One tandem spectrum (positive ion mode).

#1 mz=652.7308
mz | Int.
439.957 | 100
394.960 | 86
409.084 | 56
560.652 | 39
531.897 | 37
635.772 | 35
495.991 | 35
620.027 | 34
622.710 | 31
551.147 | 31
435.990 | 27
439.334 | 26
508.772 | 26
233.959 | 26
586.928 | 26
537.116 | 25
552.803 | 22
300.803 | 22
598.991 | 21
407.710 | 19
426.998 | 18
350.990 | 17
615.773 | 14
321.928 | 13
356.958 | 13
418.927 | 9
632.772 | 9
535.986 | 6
Likely inorganic or metal-containing ion. RT 3.8 min.

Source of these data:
Source: Fungi
Mass spectrometer: amaZon X
Preparation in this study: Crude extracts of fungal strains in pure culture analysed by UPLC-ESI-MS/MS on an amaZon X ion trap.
Setting: root endosphere isolate
Method: UPLC-ESI-MS/MS, amaZon X
Material: crude extract of pure fungal culture
Title: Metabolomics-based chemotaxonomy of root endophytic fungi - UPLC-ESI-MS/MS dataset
Tags: Endophytes, Fungi
